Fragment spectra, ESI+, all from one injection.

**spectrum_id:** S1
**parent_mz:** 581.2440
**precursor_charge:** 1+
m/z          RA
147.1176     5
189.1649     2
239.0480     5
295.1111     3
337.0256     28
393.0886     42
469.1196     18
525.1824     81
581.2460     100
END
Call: Candidate ion formulas, none certain: C25H41O15+ (100% of fragment height). If right, neutral C25H40O15, [M+H]+. Assuming C25H41O15+: fragments: 525.1824 C21H33O15+, 469.1196 C17H25O15+, 393.0886 C11H21O15+, 337.0256 C7H13O15+, 147.1176 C11H15+. Mass differences fit C4H8 to 525.1824. RT 475 s.

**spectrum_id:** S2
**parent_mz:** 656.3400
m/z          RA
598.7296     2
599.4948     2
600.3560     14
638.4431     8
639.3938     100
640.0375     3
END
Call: Best ion formula, uncertain: C33H54NO8P2+. The selected precursor is its M+2 isotope peak. RT 479 s.

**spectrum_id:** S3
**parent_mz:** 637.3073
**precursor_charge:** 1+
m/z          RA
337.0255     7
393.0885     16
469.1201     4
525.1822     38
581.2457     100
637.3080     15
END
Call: Candidate ion formulas, none certain: C29H49O15+ (100% of fragment height). Mass differences fit C4H8 to 581.2457. RT 497 s.

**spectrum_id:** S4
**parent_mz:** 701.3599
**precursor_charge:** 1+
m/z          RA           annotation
189.0320     14           C7H10O4P+
241.0637     21
245.0949     37
301.1576     3
345.1478     2
371.2000     2
401.2107     100          C20H34O6P+
END
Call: Best ion formula, uncertain: C35H59O10P2+. Confidence 0.75. RT 503 s.

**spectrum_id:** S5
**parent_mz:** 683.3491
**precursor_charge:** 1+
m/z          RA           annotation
181.0270     16           C5H10O5P+
283.1108     11
313.1217     26
369.1847     100
543.1939     31           C25H37O9P2+
571.2246     35           C27H41O9P2+
599.2569     33           C29H45O9P2+
627.2875     84           C31H49O9P2+
655.3198     11           C33H53O9P2+
683.3506     49           C35H57O9P2+ precursor
END
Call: Best ion formula, uncertain: C35H57O9P2+. This ion alone may not settle the call. Confidence 0.69. RT 507 s.

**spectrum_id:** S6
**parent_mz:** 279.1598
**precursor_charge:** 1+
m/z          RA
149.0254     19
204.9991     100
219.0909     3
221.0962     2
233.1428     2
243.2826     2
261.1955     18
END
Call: Composition C16H23O4+; not identified further. A better scan would help confirm this. Some main peaks are unassigned, so the spectrum may be mixed. RT 512 s.

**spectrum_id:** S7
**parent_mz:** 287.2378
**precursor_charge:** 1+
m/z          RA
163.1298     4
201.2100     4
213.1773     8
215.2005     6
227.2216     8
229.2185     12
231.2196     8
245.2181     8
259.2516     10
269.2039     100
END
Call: Best ion formula, uncertain: C20H31O+. A better scan would help confirm this. RT 519 s.

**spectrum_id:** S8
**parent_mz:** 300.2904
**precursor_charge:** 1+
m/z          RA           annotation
95.0858      11           C7H11+
97.1013      4
109.1016     8            C8H13+
123.1174     5            C9H15+
137.1331     2
239.2381     10           C16H31O+
282.2807     27           C18H36NO+
283.2646     91           C18H35O2+
300.2910     100          C18H38NO2+ precursor
END
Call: [M+H]+ of C18H37NO2; probably Palmitoylethanolamide, CCCCCCCCCCCCCCCC(=O)NCCO or a near isomer. Likely class: Organonitrogen compounds. Confidence 0.75. RT 522 s.
Structure candidates for C18H37NO2 [M+H]+, most likely first: Palmitoylethanolamide, CCCCCCCCCCCCCCCC(=O)NCCO (0.75) | 2-aminoethyl hexadecanoate, CCCCCCCCCCCCCCCC(=O)OCCN (0.04) | not listed (0.21)

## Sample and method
Organism: Homo sapiens
Acquired on: LTQ Velos ETD
Sample metadata: method: LC-MS/MS lipidomics, positive mode; clinical group: reference population, no known metabolic disease; material: cerebrospinal fluid
Study: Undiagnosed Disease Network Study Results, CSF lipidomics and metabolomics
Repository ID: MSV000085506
